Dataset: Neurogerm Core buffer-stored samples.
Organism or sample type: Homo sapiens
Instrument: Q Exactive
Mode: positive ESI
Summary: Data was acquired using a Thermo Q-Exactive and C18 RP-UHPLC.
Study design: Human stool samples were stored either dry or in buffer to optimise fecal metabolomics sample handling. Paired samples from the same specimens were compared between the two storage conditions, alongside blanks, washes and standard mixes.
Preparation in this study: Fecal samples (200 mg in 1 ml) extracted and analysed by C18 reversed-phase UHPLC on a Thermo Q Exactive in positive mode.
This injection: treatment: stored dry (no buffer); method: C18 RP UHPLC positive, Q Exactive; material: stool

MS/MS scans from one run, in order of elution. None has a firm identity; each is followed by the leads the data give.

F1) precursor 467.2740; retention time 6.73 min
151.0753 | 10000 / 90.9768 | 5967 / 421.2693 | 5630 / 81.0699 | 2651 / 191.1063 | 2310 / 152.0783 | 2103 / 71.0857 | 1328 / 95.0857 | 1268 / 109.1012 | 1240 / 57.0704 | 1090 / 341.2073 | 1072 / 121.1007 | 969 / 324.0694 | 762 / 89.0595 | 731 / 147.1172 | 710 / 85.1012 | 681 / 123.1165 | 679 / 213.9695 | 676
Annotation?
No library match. No formula scored well. Mass differences fit CH2O2 to 421.2693. Small ions: 147.1172 C11H15+, 123.1165 C9H15+, 121.1007 C9H13+, 109.1012 C8H13+, 95.0857 C7H11+, 89.0595 C4H9O2+, 85.1012 C6H13+, 81.0699 C6H9+, 71.0857 C5H11+, 57.0704 C4H9+.

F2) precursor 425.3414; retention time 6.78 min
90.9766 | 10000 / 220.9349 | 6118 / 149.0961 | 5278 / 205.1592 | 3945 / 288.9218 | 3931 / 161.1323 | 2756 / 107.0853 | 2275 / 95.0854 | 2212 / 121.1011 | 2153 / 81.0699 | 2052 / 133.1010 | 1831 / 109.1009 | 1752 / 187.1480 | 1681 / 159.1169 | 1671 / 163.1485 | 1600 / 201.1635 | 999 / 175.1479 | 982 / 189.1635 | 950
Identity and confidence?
Tentative composition C29H45O2+. Confidence 0.59.
Annotated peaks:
- 81.0699 C6H9+
- 95.0854 C7H11+
- 107.0853 C8H11+
- 109.1009 C8H13+
- 121.1011 C9H13+
- 133.1010 C10H13+
- 149.0961 C10H13O+
- 159.1169 C12H15+
- 161.1323 C12H17+
- 163.1485 C12H19+
- 175.1479 C13H19+
- 187.1480 C14H19+
- 189.1635 C14H21+
- 201.1635 C15H21+
- 205.1592 C14H21O+

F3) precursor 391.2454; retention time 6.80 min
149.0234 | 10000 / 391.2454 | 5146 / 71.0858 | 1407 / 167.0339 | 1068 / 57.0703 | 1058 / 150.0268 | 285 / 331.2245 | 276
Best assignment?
Tentative composition C21H36NaO5+. This ion alone may not settle the call. Confidence 0.88.
Annotated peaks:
- 57.0703 C4H9+
- 71.0858 C5H11+
- 149.0234 C8H5O3+
- 167.0339 C8H7O4+
- 391.2454 C21H36NaO5+ (precursor)

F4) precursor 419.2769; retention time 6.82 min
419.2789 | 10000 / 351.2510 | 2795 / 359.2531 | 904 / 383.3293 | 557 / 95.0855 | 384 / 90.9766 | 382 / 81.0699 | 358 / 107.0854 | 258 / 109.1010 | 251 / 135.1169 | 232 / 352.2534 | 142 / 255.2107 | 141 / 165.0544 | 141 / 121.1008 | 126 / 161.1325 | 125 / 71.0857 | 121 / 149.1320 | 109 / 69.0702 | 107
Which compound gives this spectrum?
Ion C23H40NaO5+, likely [M+Na]+ of C23H40O5; structure open. This ion alone may not settle the call. Confidence 0.89.
Annotated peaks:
- 71.0857 C5H11+
- 81.0699 C6H9+
- 95.0855 C7H11+
- 107.0854 C8H11+
- 109.1010 C8H13+
- 121.1008 C9H13+
- 135.1169 C10H15+
- 161.1325 C12H17+
- 165.0544 C9H9O3+
- 419.2789 C23H40NaO5+ (precursor)

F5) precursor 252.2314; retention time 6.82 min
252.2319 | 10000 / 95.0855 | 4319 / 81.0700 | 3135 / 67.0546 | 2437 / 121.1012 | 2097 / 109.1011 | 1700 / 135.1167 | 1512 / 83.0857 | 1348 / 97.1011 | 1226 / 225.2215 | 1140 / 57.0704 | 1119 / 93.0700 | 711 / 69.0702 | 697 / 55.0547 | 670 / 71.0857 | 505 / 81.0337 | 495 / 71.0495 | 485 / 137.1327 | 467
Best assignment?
Tentative composition C16H30NO+. Confidence 0.79.
Annotated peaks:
- 55.0547 C4H7+ loss of C12H23NO
- 57.0704 C4H9+ loss of C12H21NO
- 67.0546 C5H7+ loss of C11H23NO
- 69.0702 C5H9+ loss of C11H21NO
- 71.0495 C4H7O+ loss of C12H23N
- 71.0857 C5H11+ loss of C11H19NO
- 81.0337 C5H5O+ loss of C11H25N
- 81.0700 C6H9+ loss of C10H21NO
- 83.0857 C6H11+ loss of C10H19NO
- 93.0700 C7H9+ loss of C9H21NO
- 95.0855 C7H11+ loss of C9H19NO
- 97.1011 C7H13+ loss of C9H17NO
- 109.1011 C8H13+ loss of C8H17NO
- 121.1012 C9H13+ loss of C7H17NO
- 135.1167 C10H15+ loss of C6H15NO
- 137.1327 C10H17+ loss of C6H13NO
- 225.2215 C15H29O+ loss of HCN
- 252.2319 C16H30NO+ (precursor)

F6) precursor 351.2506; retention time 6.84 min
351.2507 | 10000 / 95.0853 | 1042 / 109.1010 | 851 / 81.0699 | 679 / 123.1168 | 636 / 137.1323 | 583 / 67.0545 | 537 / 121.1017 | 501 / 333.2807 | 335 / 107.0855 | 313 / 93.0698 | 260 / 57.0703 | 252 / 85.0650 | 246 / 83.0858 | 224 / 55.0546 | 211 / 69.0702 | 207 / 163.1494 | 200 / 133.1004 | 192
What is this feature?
Tentative composition C21H35O4+. A better scan would help confirm this. Confidence 0.90.
Annotated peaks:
- 55.0546 C4H7+
- 57.0703 C4H9+
- 67.0545 C5H7+
- 69.0702 C5H9+
- 81.0699 C6H9+
- 83.0858 C6H11+
- 85.0650 C5H9O+
- 93.0698 C7H9+
- 95.0853 C7H11+
- 107.0855 C8H11+
- 109.1010 C8H13+
- 121.1017 C9H13+
- 123.1168 C9H15+
- 133.1004 C10H13+
- 137.1323 C10H17+
- 351.2507 C21H35O4+ (precursor)

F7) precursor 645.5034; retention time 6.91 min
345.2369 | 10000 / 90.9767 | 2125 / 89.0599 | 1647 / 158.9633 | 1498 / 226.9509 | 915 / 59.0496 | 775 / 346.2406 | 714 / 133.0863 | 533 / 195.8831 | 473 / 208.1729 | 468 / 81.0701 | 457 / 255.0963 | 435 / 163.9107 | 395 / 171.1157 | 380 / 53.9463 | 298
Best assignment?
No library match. Tentative formulas, best first: C35H69N2O8+ (55% of fragment height). Small ions: 133.0863 C6H13O3+, 89.0599 C4H9O2+, 59.0496 C3H7O+. Often a marker: 89.0599 (polyethylene glycol unit); isomers are possible.

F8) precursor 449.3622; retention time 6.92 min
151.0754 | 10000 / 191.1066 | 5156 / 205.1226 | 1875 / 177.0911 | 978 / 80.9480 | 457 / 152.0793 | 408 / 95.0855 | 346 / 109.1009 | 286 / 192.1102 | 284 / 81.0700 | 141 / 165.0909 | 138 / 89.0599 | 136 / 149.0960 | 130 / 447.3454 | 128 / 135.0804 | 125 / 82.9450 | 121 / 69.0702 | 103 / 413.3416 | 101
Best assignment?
Tentative composition C28H49O4+. Confidence 0.69.
Annotated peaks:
- 151.0754 C9H11O2+
- 177.0911 C11H13O2+
- 191.1066 C12H15O2+
- 205.1226 C13H17O2+

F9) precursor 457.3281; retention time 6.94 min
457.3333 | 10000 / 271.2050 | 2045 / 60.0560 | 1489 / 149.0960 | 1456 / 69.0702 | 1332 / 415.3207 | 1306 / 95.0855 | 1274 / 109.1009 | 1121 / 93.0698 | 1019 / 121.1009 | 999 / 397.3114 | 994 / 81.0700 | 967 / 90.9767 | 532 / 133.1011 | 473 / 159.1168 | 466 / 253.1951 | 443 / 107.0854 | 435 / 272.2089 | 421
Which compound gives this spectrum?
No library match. Tentative formulas, best first: C29H45O4+ (89% of fragment height). Small ions: 159.1168 C12H15+, 133.1011 C10H13+, 121.1009 C9H13+, 109.1009 C8H13+, 107.0854 C8H11+, 95.0855 C7H11+, 93.0698 C7H9+, 81.0700 C6H9+, 69.0702 C5H9+.

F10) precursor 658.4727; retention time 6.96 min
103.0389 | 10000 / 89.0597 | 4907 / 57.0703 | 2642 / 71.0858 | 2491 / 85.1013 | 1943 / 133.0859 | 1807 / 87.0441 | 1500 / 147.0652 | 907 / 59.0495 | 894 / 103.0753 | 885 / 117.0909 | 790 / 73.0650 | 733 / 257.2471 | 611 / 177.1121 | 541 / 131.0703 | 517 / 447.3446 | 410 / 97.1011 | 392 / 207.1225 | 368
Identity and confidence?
[M+NH4]+ of C32H64O12; a weak lead is CCCCCCCCCCCCOCCOCCOCCOCCOCCOCCOCCOCCOCCOCC(=O)O or something close to it. Class: Carboxylic acids and derivatives. Confidence 0.70.
Candidates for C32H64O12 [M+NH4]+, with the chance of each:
- CCCCCCCCCCCCOCCOCCOCCOCCOCCOCCOCCOCCOCCOCC(=O)O, p=0.70
- something else, p=0.30
Annotated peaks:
- 57.0703 C4H9+
- 59.0495 C3H7O+
- 71.0858 C5H11+
- 73.0650 C4H9O+
- 85.1013 C6H13+
- 87.0441 C4H7O2+
- 89.0597 C4H9O2+
- 103.0389 C4H7O3+
- 103.0753 C5H11O2+
- 117.0909 C6H13O2+
- 131.0703 C6H11O3+
- 133.0859 C6H13O3+
- 147.0652 C6H11O4+
- 177.1121 C8H17O4+
- 257.2471 C16H33O2+

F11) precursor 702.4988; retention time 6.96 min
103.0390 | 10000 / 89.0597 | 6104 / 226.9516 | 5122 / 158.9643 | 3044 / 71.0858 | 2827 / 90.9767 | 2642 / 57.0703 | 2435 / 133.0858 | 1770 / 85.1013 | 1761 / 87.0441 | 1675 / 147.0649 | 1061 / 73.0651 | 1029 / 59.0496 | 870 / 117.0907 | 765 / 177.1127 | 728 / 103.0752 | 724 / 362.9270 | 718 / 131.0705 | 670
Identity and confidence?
[M+NH4]+ of C34H68O13; a weak lead is CCCCCCCCCCCCOCCOCCOCCOCCOCCOCCOCCOCCOCCOCCOCC(=O)O or something close to it. Confidence 0.52.
Candidates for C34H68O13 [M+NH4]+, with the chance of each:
- CCCCCCCCCCCCOCCOCCOCCOCCOCCOCCOCCOCCOCCOCCOCC(=O)O, p=0.52
- something else, p=0.48
Annotated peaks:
- 57.0703 C4H9+
- 59.0496 C3H7O+
- 71.0858 C5H11+
- 73.0651 C4H9O+
- 85.1013 C6H13+
- 87.0441 C4H7O2+
- 89.0597 C4H9O2+
- 103.0390 C4H7O3+
- 103.0752 C5H11O2+
- 117.0907 C6H13O2+
- 131.0705 C6H11O3+
- 133.0858 C6H13O3+
- 147.0649 C6H11O4+
- 177.1127 C8H17O4+

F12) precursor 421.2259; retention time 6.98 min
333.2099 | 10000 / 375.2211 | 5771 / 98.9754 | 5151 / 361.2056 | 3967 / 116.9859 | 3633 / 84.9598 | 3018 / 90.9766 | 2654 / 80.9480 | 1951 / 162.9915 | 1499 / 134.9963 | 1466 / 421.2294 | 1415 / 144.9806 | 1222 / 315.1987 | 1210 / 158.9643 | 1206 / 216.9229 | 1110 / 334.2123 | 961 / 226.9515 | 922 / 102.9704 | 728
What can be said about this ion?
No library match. No formula scored well. Mass differences fit CH2O2 to 375.2211, C2H4O2 to 361.2056.

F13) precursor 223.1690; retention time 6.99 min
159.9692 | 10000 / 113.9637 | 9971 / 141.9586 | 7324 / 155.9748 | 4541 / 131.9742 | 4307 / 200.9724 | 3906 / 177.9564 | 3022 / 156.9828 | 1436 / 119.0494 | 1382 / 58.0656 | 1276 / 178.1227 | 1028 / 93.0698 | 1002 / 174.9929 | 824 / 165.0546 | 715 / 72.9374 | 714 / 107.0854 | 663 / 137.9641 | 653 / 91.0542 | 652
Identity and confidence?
Tentative composition C14H23O2+. A better scan would help confirm this. Much of the strong signal is not assigned to this ion.

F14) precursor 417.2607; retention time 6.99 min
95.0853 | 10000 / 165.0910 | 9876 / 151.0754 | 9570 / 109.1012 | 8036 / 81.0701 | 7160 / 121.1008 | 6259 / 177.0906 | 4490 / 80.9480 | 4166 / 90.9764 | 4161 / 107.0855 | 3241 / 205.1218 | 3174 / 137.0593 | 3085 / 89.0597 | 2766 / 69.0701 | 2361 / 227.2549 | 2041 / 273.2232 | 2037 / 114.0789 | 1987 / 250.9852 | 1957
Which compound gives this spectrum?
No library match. Tentative formulas, best first: C23H38NaO5+ (73% of fragment height). Small ions: 121.1008 C9H13+, 109.1012 C8H13+, 107.0855 C8H11+, 95.0853 C7H11+, 89.0597 C4H9O2+, 81.0701 C6H9+, 69.0701 C5H9+. Often a marker: 89.0597 (polyethylene glycol unit); isomers are possible.

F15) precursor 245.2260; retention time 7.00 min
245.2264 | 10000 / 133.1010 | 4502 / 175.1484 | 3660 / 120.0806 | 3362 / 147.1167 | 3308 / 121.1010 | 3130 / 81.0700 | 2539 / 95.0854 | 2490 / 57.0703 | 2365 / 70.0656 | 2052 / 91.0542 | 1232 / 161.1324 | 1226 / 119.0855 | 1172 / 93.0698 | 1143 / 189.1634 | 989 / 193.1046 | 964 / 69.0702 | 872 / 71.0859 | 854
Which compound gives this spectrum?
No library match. No formula scored well. Mass differences fit C4H8 to 189.1634. Small ions: 161.1324 C12H17+, 147.1167 C11H15+, 133.1010 C10H13+, 121.1010 C9H13+, 119.0855 C9H11+, 95.0854 C7H11+, 93.0698 C7H9+, 91.0542 C7H7+, 81.0700 C6H9+, 71.0859 C5H11+, 69.0702 C5H9+, 57.0703 C4H9+. Often a marker: 91.0542 (benzyl or tropylium); isomers are possible.
